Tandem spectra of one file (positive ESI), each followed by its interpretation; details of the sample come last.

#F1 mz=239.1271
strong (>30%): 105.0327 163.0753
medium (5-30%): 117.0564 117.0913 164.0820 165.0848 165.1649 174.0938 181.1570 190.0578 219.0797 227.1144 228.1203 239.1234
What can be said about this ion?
Ion C13H19O4+, likely [M+H]+ of C13H18O4; structure open. RT = 4.1 min.
Annotated peaks: 105.0327: C7H5O+ | 117.0564: C5H9O3+ | 117.0913: C6H13O2+ | 163.0753: C10H11O2+
Possible structures for C13H18O4 [M+H]+ (probability): 1-(2-hydroxypropoxy)propan-2-yl benzoate, CC(O)COCC(C)OC(=O)c1ccccc1, p=0.38 | 1-(1-hydroxypropan-2-yloxy)propan-2-yl benzoate, CC(CO)OCC(C)OC(=O)c1ccccc1, p=0.08 | other, p=0.54

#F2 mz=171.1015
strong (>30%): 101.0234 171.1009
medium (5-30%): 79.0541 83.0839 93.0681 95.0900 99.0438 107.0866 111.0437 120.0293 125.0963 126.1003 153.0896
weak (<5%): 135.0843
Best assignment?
Ion C9H15O3+, likely [M+H]+ of C9H14O3; structure open. RT = 4.1 min.
Annotated peaks: 79.0541: C6H7+ | 83.0839: C6H11+ | 93.0681: C7H9+ | 99.0438: C5H7O2+ | 101.0234: C4H5O3+ | 107.0866: C8H11+ | 111.0437: C6H7O2+ | 125.0963: C8H13O+ | 153.0896: C9H13O2+ | 171.1009: C9H15O3+ (precursor)

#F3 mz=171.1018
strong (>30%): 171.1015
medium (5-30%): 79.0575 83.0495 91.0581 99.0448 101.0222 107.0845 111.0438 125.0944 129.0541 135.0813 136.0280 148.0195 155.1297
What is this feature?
Composition C9H15O3+; not identified further. RT = 4.2 min

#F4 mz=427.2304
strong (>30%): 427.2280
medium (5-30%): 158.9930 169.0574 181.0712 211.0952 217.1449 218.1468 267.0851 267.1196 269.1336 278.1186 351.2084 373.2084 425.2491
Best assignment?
Best ion formula, uncertain: C20H36NaO8+. This ion alone may not settle the call. RT = 4.2 min

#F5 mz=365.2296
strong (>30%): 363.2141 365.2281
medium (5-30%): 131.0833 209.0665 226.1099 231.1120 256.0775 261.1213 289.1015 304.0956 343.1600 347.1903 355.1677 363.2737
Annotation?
Best ion formula, uncertain: C21H33O5+. This spectrum alone may not be enough to confirm it. Much of the strong signal is not assigned to this ion. RT = 4.3 min

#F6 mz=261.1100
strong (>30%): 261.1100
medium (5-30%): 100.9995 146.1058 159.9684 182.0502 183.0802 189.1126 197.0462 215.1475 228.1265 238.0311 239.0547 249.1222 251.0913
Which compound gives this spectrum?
Best ion formula, uncertain: C13H18NaO4+. This ion alone may not settle the call. RT = 4.4 min

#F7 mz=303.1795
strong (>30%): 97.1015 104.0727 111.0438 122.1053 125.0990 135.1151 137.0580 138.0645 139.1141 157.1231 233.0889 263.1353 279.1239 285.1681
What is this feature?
Best ion formula, uncertain: C15H27O6+. Much of the strong signal is not assigned to this ion. RT = 4.4 min

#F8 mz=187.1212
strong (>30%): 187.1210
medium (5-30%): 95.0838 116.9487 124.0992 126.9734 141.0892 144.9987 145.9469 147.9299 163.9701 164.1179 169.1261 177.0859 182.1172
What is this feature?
Composition C10H16N2Na+; not identified further. This ion alone may not settle the call. RT = 4.4 min

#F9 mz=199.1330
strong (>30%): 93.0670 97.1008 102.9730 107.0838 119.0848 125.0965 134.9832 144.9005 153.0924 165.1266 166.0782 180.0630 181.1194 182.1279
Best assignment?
Best ion formula, uncertain: C11H19O3+. RT = 4.4 min

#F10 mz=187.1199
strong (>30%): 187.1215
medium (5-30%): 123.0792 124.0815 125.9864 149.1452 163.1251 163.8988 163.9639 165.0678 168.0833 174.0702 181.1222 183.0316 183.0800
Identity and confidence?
Composition C10H16N2Na+; not identified further. This ion alone may not settle the call. Much of the strong signal is not assigned to this ion. RT = 4.4 min

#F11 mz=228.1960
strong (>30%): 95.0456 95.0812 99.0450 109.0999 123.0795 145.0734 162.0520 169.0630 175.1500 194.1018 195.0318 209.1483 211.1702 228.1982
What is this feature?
Best ion formula, uncertain: C13H26NO2+. Much of the strong signal is not assigned to this ion. RT = 4.5 min

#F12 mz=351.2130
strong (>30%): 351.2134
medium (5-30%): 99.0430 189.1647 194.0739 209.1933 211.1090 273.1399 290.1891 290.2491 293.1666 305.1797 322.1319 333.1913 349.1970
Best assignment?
Best ion formula, uncertain: C18H32NaO5+. This ion alone may not settle the call. RT = 4.5 min

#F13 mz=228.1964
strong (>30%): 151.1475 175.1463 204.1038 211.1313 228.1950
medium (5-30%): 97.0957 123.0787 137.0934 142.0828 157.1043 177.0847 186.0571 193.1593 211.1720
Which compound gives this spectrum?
Best ion formula, uncertain: C13H26NO2+. Much of the strong signal is not assigned to this ion. RT = 4.5 min

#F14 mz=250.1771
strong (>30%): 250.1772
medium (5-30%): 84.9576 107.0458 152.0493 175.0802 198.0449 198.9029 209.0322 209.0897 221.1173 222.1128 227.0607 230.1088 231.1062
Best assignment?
Best ion formula, uncertain: C15H24NO2+. This scan alone may not settle the call. Much of the strong signal is not assigned to this ion. RT = 4.5 min

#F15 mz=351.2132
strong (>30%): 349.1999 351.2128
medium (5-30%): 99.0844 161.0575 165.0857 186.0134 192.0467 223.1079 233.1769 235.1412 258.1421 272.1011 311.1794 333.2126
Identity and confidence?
Best ion formula, uncertain: C18H32NaO5+. This ion alone may not settle the call. RT = 4.5 min

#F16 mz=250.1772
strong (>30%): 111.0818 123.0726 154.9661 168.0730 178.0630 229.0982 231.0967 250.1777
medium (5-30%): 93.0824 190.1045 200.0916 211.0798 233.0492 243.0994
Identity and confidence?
Best ion formula, uncertain: C15H24NO2+. This scan alone may not settle the call. Much of the strong signal is not assigned to this ion. RT = 4.5 min

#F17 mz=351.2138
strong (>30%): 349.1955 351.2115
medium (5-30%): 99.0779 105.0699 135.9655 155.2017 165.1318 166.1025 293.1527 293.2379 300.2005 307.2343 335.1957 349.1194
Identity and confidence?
Best ion formula, uncertain: C18H32NaO5+. This ion alone may not settle the call. Much of the strong signal is not assigned to this ion. RT = 4.6 min

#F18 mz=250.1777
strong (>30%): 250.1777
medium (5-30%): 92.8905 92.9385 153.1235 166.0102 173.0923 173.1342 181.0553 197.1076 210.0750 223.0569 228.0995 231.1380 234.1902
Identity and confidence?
Best ion formula, uncertain: C15H24NO2+. This scan alone may not settle the call. RT = 4.6 min

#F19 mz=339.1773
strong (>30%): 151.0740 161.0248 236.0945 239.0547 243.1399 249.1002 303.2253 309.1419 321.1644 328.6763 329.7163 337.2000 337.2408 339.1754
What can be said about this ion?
Composition C16H28NaO6+; not identified further. This ion alone may not settle the call. RT = 4.6 min

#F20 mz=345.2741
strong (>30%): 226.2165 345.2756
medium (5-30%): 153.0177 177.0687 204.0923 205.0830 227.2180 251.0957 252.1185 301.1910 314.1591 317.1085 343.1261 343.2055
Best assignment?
Best ion formula, uncertain: C18H37N2O4+. RT = 4.6 min.
Annotated peaks: 226.2165: C14H28NO+ | 345.2756: C18H37N2O4+ (precursor)
Possible structures for C18H36N2O4 [M+H]+ (probability): CCCCCCCCCCCC(=O)NCCN(CCO)CC(=O)O, p=0.45 | other, p=0.55

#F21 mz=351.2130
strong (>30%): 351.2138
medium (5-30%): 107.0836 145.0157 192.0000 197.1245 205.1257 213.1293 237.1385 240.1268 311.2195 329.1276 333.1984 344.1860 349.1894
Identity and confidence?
Best ion formula, uncertain: C18H32NaO5+. This ion alone may not settle the call. Much of the strong signal is not assigned to this ion. RT = 4.6 min

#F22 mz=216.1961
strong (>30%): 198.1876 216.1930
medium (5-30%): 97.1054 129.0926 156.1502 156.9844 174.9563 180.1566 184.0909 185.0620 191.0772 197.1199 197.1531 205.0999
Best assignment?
Best ion formula, uncertain: C12H26NO2+. Much of the strong signal is not assigned to this ion. RT = 4.6 min

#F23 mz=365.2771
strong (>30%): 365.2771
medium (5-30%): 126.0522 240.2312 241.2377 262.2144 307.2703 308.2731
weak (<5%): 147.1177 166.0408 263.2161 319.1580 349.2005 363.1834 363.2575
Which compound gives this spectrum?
[M+Na]+ of C19H38N2O3; probably Lauramidopropyl betaine, CCCCCCCCCCCC(=O)NCCC[N+](C)(C)CC(=O)[O-] or a near isomer. RT = 4.7 min.
Annotated peaks: 126.0522: C4H9NNaO2+ | 147.1177: C11H15+ | 240.2312: C15H30NO+ | 307.2703: C17H36N2NaO+ | 365.2771: C19H38N2NaO3+ (precursor)
Possible structures for C19H38N2O3 [M+Na]+ (probability): Lauramidopropyl betaine, CCCCCCCCCCCC(=O)NCCC[N+](C)(C)CC(=O)[O-], p=0.89 | other, p=0.11

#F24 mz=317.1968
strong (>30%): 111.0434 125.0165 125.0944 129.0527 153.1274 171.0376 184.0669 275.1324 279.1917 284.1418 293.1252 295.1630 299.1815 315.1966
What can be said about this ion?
Composition C16H29O6+; not identified further. This scan alone may not settle the call. Much of the strong signal is not assigned to this ion. RT = 4.7 min

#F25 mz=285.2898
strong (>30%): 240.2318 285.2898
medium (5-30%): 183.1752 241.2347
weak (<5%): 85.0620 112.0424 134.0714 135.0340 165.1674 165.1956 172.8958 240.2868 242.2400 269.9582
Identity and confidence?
Best ion formula, uncertain: C17H37N2O+. This scan alone may not settle the call. RT = 4.8 min.
Annotated peaks: 183.1752: C12H23O+ | 240.2318: C15H30NO+ | 285.2898: C17H37N2O+ (precursor)
Possible structures for C17H36N2O [M+H]+ (probability): N-[2-(dimethylamino)ethyl]tridecanamide, CCCCCCCCCCCCC(=O)NCCN(C)C, p=0.05 | N-[3-(ethylamino)propyl]dodecanamide, CCCCCCCCCCCC(=O)NCCCNCC, p=0.05 | N-[3-(Dimethylamino)propyl]dodecanamide, CCCCCCCCCCCC(=O)NCCCN(C)C, p=0.04 | other, p=0.86

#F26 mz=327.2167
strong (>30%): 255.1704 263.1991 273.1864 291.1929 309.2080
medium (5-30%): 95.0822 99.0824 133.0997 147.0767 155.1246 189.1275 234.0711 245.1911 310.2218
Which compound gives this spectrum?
Composition C18H31O5+; not identified further. Much of the strong signal is not assigned to this ion. RT = 4.9 min

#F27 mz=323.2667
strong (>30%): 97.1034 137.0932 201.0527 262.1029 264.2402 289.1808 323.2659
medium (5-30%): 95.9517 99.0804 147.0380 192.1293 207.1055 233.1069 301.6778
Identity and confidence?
Best ion formula, uncertain: C17H36N2NaO2+. This ion alone may not settle the call. Much of the strong signal is not assigned to this ion. RT = 4.9 min

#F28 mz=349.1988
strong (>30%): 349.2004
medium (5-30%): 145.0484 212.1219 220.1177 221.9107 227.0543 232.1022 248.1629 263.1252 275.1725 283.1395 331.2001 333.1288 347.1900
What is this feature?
Best ion formula, uncertain: C18H30NaO5+. This ion alone may not settle the call. RT = 4.9 min

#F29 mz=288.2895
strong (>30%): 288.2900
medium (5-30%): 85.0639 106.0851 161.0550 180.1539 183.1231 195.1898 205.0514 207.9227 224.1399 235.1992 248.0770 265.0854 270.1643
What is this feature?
Best ion formula, uncertain: C17H38NO2+. RT = 4.9 min

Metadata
Organism: Homo sapiens
MS platform: maXis
Material: hand skin swab
Time: 4 months after first collection (Time2)
Method: maXis Impact, ESI positive
Extract: ethanol-water (1:1)
Study: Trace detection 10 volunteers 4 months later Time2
